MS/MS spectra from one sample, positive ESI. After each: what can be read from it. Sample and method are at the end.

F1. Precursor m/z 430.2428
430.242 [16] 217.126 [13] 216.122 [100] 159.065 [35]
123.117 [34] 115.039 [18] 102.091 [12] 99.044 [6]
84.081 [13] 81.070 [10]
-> Small ions: 123.117 C9H15+, 115.039 C5H7O3+, 99.044 C5H7O2+, 84.081 C5H10N+, 81.070 C6H9+. No confident formula. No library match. Eluted at 10.2 min.

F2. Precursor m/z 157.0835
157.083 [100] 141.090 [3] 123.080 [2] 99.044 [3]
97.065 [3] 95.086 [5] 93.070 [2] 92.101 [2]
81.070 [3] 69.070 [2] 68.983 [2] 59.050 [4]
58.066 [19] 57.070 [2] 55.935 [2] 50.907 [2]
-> Small ions: 59.050 C3H7O+, 57.070 C4H9+. No confident formula. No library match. Eluted at 10.2 min.

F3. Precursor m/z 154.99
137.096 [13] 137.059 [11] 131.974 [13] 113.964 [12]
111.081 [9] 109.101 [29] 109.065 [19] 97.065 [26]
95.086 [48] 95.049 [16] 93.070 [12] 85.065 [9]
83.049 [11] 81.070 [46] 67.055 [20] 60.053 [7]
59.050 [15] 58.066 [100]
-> No confident formula. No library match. Eluted at 10.2 min.

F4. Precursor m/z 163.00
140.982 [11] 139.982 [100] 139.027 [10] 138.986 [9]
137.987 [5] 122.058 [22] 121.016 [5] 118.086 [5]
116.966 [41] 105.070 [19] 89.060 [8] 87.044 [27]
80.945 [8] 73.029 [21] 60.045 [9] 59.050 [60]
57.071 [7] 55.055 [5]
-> No confident formula. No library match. Eluted at 10.2 min.

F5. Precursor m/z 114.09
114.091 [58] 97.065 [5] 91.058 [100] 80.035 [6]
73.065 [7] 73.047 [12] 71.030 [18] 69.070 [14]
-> Small ions: 73.065 C4H9O+, 69.070 C5H9+. No confident formula. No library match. Eluted at 10.2 min.

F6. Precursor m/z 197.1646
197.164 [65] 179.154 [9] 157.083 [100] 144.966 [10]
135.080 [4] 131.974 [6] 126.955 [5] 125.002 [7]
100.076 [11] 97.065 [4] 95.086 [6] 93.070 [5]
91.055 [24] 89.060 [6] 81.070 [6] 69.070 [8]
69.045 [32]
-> Small ions: 100.076 C5H10NO+, 95.086 C7H11+, 81.070 C6H9+, 69.070 C5H9+, 69.045 C3H5N2+. No confident formula. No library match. Eluted at 10.2 min.

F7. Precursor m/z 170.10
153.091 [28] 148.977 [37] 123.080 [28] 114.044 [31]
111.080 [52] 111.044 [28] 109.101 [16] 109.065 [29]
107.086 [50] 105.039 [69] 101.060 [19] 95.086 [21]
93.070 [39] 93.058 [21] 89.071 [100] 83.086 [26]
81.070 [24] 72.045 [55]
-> Small ions: 109.101 C8H13+, 107.086 C8H11+, 95.086 C7H11+, 93.070 C7H9+, 89.071 C3H9N2O+, 83.086 C6H11+, 81.070 C6H9+. No confident formula. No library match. Eluted at 10.2 min.

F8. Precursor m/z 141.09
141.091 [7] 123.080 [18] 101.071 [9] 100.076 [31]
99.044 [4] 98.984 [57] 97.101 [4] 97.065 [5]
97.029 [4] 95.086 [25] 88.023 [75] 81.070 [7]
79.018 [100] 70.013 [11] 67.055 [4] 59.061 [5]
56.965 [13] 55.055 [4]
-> Small ions: 101.071 C4H9N2O+, 100.076 C5H10NO+, 95.086 C7H11+, 81.070 C6H9+. No confident formula. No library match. Eluted at 10.3 min.

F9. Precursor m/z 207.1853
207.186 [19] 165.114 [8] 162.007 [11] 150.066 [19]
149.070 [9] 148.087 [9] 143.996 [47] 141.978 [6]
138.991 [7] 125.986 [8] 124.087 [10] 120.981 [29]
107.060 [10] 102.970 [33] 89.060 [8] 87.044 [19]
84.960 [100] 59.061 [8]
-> Small ions: 107.060 C6H7N2+, 59.061 C2H7N2+. No confident formula. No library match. Eluted at 10.3 min.

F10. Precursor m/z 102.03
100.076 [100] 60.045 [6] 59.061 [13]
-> No confident formula. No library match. Eluted at 10.3 min.

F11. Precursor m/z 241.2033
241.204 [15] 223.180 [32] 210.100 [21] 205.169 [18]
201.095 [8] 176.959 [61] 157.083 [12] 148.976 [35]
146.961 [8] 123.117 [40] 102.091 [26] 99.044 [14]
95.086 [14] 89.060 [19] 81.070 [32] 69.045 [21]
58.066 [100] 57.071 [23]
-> Small ions: 102.091 C5H12NO+, 69.045 C3H5N2+, 58.066 C3H8N+. No confident formula. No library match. Eluted at 10.3 min.

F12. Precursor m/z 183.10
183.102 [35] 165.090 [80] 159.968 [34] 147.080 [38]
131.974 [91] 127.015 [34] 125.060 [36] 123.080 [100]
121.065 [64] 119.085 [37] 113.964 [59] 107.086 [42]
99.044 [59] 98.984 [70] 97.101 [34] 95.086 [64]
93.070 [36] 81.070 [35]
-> Small ions: 123.080 C8H11O+, 119.085 C9H11+, 107.086 C8H11+, 99.044 C5H7O2+, 97.101 C7H13+, 95.086 C7H11+, 93.070 C7H9+. No confident formula. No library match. Eluted at 10.3 min.

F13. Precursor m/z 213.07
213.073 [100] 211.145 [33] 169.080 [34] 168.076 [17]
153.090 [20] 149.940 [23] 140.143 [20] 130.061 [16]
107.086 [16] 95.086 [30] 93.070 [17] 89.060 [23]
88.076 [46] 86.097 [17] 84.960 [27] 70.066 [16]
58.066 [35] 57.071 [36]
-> Small ions: 107.086 C8H11+, 95.086 C7H11+, 93.070 C7H9+, 88.076 C4H10NO+, 86.097 C5H12N+, 70.066 C4H8N+, 58.066 C3H8N+, 57.071 C4H9+. Possible markers: 86.097 (leucine or isoleucine immonium), 70.066 (proline immonium). No confident formula. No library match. Eluted at 10.3 min.

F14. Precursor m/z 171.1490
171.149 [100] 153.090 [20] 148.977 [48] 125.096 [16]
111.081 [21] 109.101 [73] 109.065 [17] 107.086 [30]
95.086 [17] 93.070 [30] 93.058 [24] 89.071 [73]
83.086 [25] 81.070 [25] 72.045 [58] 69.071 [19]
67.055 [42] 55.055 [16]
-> Small ions: 111.081 C7H11O+, 109.101 C8H13+, 95.086 C7H11+, 89.071 C3H9N2O+, 83.086 C6H11+, 81.070 C6H9+, 72.045 C3H6NO+, 69.071 C5H9+, 67.055 C5H7+, 55.055 C4H7+. No confident formula. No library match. Eluted at 10.3 min.

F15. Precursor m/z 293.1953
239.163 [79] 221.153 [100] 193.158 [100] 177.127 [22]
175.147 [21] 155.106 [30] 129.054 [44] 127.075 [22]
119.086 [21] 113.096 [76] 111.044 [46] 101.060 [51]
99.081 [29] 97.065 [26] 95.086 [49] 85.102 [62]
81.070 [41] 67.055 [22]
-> Small ions: 119.086 C9H11+, 113.096 C7H13O+, 101.060 C5H9O2+, 99.081 C6H11O+, 97.065 C6H9O+, 95.086 C7H11+, 85.102 C6H13+, 81.070 C6H9+, 67.055 C5H7+. No confident formula. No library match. Eluted at 10.3 min.

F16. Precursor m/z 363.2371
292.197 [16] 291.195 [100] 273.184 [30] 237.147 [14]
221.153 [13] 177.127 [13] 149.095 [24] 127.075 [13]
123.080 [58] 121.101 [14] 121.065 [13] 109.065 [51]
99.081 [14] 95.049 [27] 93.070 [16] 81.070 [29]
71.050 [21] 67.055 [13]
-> Small ions: 123.080 C8H11O+, 109.065 C7H9O+, 99.081 C6H11O+, 95.049 C6H7O+, 93.070 C7H9+, 81.070 C6H9+, 71.050 C4H7O+, 67.055 C5H7+. No confident formula. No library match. Eluted at 10.3 min.

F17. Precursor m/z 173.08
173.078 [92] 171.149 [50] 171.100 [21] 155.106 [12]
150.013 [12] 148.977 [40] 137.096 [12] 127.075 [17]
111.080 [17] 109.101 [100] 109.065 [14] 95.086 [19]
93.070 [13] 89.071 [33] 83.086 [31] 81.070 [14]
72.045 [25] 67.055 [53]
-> Small ions: 109.065 C7H9O+, 95.086 C7H11+, 93.070 C7H9+, 83.086 C6H11+, 81.070 C6H9+, 67.055 C5H7+. No confident formula. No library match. Eluted at 10.4 min.

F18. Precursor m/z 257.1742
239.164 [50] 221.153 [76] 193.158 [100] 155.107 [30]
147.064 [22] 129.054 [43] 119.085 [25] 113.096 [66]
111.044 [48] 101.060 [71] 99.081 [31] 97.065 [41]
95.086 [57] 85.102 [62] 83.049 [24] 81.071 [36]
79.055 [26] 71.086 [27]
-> Small ions: 113.096 C7H13O+, 111.044 C6H7O2+, 101.060 C5H9O2+, 99.081 C6H11O+, 97.065 C6H9O+, 95.086 C7H11+, 85.102 C6H13+, 83.049 C5H7O+, 81.071 C6H9+, 79.055 C6H7+, 71.086 C5H11+. No confident formula. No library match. Eluted at 10.4 min.

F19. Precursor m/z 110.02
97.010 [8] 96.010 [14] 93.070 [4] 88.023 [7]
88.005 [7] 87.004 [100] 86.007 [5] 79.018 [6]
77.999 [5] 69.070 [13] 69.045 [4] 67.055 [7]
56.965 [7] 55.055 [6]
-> No confident formula. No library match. Eluted at 10.4 min.

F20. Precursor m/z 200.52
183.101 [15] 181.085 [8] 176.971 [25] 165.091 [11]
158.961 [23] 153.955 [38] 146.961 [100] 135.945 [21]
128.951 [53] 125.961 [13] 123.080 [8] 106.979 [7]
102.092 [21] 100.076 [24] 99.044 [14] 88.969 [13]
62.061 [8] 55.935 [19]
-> No confident formula. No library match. Eluted at 10.4 min.

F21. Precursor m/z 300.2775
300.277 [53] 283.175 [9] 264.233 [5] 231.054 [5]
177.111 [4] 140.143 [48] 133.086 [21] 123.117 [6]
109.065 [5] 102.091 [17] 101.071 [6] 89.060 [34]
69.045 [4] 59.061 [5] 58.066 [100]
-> Small ions: 101.071 C4H9N2O+, 89.060 C4H9O2+, 59.061 C2H7N2+, 58.066 C3H8N+. Possible markers: 89.060 (polyethylene glycol unit). No confident formula. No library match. Eluted at 10.4 min.

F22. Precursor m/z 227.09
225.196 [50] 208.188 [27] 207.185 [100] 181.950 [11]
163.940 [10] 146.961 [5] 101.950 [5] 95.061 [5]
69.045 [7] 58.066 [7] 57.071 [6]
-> Small ions: 95.061 C5H7N2+, 69.045 C3H5N2+, 58.066 C3H8N+, 57.071 C4H9+. No confident formula. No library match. Eluted at 10.4 min.

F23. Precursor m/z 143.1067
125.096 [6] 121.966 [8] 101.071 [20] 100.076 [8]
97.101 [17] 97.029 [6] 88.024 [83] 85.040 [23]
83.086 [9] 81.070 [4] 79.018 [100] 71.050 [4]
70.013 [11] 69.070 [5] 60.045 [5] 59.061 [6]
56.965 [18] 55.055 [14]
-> Small ions: 125.096 C8H13O+, 101.071 C4H9N2O+, 100.076 C5H10NO+, 97.101 C7H13+, 85.040 C3H5N2O+, 83.086 C6H11+, 69.070 C5H9+, 55.055 C4H7+. No confident formula. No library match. Eluted at 10.5 min.

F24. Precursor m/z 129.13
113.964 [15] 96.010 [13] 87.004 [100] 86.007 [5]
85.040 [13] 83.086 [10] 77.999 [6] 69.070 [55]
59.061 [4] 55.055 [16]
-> Small ions: 55.055 C4H7+. No confident formula. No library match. Eluted at 10.5 min.

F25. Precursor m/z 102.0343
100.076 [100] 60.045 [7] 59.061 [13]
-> No confident formula. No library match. Eluted at 10.5 min.

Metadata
Sample origin: Streptomyces griseoflavus
Mass spectrometer: Q Exactive
Preparation in this study: LC-purified hormaomycin analysed on a Q Exactive mass spectrometer.
Strain: W384
Material: hormaomycin (LC purified)
Method: Q Exactive
Run type: standard
Study: hormaomycin (Streptomyces griseoflavus W384)
